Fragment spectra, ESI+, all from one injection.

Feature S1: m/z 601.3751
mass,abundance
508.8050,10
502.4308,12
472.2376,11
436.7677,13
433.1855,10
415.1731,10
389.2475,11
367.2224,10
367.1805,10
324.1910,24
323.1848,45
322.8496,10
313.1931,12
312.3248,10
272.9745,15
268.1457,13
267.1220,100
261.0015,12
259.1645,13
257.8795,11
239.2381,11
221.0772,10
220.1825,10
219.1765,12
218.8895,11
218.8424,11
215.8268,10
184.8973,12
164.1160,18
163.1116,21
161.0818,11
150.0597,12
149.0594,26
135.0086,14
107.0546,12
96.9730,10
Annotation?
C35H53O8+; most likely C35H52O8 as [M+H]+. No structure assigned. This scan alone may not settle the call. Estimated probability 0.72. Eluted at 515 s.

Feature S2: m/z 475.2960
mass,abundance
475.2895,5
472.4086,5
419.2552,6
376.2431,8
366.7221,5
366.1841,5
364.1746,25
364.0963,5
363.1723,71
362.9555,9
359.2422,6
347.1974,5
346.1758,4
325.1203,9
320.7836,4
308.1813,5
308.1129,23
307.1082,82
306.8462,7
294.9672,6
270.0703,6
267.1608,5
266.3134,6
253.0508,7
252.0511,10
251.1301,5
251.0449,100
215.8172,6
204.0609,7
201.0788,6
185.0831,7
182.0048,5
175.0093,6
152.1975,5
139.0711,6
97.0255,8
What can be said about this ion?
C28H44O4P+; most likely C28H43O4P as [M+H]+. No structure assigned. This scan alone may not settle the call. Estimated probability 0.72. Eluted at 506 s.
Ranked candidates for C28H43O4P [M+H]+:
24% CC(C)(C)CC(C)(C)c1ccc(OP(=O)(O)Oc2ccc(C(C)(C)CC(C)(C)C)cc2)cc1
3% bis(4-octylphenyl) hydrogen phosphate, CCCCCCCCc1ccc(OP(=O)(O)Oc2ccc(CCCCCCCC)cc2)cc1
3% bis(2,4-ditert-butylphenyl) hydrogen phosphate, CC(C)(C)c1ccc(OP(=O)(O)Oc2ccc(C(C)(C)C)cc2C(C)(C)C)c(C(C)(C)C)c1
70% none of these

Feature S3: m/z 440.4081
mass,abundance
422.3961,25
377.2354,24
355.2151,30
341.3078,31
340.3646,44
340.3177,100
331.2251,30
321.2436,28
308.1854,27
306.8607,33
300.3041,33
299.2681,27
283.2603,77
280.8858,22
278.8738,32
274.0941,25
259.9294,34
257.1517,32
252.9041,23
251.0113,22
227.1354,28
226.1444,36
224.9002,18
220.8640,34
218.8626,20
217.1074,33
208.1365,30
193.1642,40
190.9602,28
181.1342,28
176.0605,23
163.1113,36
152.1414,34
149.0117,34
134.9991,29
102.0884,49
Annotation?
Tentative composition C27H54NO3+. This scan alone may not settle the call. Much of the strong signal is not assigned to this ion. Eluted at 473 s.

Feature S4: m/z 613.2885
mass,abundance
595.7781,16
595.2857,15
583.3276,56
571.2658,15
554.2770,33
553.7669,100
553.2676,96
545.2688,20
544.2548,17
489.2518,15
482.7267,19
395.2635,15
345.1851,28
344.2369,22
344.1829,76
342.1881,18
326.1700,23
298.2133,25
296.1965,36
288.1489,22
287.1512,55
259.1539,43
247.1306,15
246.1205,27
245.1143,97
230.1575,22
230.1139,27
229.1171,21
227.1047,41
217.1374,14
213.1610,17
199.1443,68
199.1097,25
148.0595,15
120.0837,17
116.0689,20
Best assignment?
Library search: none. No confident formula. Mass differences fit C2H4O2 to 553.2676. Low-mass fragments fit 116.0689 C5H10NO2+. Eluted at 269 s.

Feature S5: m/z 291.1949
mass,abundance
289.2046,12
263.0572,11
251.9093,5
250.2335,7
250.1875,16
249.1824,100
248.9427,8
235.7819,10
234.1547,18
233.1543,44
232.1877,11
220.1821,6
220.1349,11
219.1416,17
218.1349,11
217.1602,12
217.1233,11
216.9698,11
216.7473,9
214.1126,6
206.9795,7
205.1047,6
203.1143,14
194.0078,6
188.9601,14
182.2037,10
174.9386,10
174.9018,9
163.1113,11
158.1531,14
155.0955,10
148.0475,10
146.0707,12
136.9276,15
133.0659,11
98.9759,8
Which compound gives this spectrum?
Assigned ions: 249.1824 C16H25O2+, 233.1543 C15H21O2+. Tentative composition C18H27O3+. Much of the strong signal is not assigned to this ion. Eluted at 401 s.

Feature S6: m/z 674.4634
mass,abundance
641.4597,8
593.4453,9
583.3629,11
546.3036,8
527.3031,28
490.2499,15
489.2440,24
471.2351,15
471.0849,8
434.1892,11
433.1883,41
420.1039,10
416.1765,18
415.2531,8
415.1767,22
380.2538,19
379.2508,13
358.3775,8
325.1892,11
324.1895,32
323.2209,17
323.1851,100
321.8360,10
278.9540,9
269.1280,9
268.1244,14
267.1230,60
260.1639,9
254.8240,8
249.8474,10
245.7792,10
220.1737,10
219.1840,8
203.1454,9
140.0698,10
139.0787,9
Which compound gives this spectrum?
Assigned ions: 546.3036 C30H44NO8+, 489.2440 C27H37O8+, 323.2209 C19H31O4+, 323.1851 C18H27O5+, 267.1230 C14H19O5+, 260.1639 C16H22NO2+. [M+NH4]+ of C39H60O8, probably CC(C)(C)c1cc(CCC(=O)OCC(CO)(CO)COC(=O)CCc2cc(C(C)(C)C)c(O)c(C(C)(C)C)c2)cc(C(C)(C)C)c1O. Estimated probability 0.74. Eluted at 515 s.
Ranked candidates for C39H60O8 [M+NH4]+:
74% CC(C)(C)c1cc(CCC(=O)OCC(CO)(CO)COC(=O)CCc2cc(C(C)(C)C)c(O)c(C(C)(C)C)c2)cc(C(C)(C)C)c1O
26% none of these

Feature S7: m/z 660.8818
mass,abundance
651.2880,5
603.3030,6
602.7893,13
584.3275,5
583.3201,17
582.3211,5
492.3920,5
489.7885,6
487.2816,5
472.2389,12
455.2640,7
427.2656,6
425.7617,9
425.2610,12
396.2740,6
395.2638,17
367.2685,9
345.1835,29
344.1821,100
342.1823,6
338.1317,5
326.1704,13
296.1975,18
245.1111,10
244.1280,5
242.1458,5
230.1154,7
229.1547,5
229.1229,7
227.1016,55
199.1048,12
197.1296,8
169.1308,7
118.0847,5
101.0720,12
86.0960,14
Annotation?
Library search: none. No confident formula. Low-mass fragments fit 118.0847 C5H12NO2+, 101.0720 C4H9N2O+, 86.0960 C5H12N+. Eluted at 276 s.

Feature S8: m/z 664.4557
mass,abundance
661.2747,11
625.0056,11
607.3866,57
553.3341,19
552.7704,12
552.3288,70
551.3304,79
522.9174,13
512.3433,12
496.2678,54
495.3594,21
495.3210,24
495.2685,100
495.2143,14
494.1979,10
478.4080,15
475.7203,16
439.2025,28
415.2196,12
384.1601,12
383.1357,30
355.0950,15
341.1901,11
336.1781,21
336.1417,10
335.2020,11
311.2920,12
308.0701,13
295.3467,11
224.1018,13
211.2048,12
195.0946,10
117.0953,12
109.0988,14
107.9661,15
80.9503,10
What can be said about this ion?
Tentative composition C42H64O4P+. What was isolated is the M+1 isotope of that ion. Eluted at 523 s.

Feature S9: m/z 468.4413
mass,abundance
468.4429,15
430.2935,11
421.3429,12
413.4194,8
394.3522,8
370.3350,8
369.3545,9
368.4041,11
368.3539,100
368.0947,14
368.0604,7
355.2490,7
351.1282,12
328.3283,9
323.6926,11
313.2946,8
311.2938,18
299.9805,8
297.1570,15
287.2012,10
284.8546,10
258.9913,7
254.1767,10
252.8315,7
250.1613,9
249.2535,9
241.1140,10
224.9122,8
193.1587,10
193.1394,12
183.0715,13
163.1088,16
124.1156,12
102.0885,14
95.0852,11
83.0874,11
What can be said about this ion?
Main product ions: 368.3539 C23H46NO2+, 311.2938 C20H39O2+, 193.1587 C13H21O+, 95.0852 C7H11+. Tentative composition C29H58NO3+. Eluted at 503 s.

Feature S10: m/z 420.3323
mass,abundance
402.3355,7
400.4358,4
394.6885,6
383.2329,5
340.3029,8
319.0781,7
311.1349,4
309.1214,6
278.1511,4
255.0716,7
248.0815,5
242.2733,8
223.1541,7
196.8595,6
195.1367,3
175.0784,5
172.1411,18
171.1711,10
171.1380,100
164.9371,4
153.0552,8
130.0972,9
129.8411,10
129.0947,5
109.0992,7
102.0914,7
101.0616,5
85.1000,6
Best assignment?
Fragment formulas: 171.1380 C10H19O2+, 153.0552 C8H9O3+. Tentative composition C22H46NO6+. Estimated probability 0.56. Eluted at 517 s.

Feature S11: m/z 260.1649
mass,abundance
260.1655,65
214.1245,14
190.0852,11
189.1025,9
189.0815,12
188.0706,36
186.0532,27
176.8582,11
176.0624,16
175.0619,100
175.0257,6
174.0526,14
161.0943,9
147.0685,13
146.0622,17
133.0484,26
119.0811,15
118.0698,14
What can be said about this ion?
Tentative composition C16H22NO2+. This scan alone may not settle the call. Eluted at 536 s.

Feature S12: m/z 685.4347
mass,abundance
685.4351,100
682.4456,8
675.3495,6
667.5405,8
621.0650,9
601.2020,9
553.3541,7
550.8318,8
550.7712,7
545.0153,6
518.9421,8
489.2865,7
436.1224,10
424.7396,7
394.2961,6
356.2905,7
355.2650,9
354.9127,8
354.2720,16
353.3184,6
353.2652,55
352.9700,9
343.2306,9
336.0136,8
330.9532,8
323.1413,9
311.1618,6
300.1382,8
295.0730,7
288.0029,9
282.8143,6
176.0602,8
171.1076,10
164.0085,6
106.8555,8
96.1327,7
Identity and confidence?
Tentative composition C42H63NaO4P+. This ion alone may not settle the call. Eluted at 506 s.

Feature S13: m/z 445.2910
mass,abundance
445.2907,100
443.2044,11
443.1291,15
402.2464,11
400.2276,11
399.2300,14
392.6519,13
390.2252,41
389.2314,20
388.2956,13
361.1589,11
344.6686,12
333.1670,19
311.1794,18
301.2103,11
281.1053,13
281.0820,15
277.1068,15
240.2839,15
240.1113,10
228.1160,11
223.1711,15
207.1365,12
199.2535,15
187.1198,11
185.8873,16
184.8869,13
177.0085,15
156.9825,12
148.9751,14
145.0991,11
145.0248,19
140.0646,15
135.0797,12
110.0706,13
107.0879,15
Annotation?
Tentative composition C25H42NaO5+. This ion alone may not settle the call. Eluted at 539 s.

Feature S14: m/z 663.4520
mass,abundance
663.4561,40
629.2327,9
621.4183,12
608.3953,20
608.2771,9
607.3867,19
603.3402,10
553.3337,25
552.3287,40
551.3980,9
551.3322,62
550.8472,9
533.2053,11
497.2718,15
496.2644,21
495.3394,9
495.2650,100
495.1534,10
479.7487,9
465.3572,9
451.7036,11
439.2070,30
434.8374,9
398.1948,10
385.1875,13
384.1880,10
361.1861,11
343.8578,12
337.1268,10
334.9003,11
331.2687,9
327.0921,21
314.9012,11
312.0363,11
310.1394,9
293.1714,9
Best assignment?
Peaks explained: 607.3867 C38H56O4P+, 495.2650 C30H40O4P+. C42H64O4P+; most likely C42H63O4P as [M+H]+. No structure assigned. Eluted at 511 s.

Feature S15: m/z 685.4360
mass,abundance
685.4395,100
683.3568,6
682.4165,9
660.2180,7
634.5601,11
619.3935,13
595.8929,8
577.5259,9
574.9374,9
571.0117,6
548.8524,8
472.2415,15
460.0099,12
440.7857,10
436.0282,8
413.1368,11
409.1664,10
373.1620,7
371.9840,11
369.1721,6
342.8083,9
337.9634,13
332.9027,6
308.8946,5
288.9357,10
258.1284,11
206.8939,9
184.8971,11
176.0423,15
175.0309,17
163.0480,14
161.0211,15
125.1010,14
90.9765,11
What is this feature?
Ion formula C42H63NaO4P+; adduct and structure open. This ion alone may not settle the call. Much of the strong signal is not assigned to this ion. Eluted at 462 s.

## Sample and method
Species named by the depositors: Homo sapiens
Acquired on: maXis
Preparation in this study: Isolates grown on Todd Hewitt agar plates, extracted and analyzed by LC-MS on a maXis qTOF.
Study design: Clinical bacterial isolates from cystic fibrosis patients were grown on Todd Hewitt agar and profiled by LC-MS. Runs include isolates of several species plus blanks and mixed controls.
Medium: Todd Hewitt agar
Material: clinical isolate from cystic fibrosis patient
Dataset: CF Strains Todd Hewitt Agar
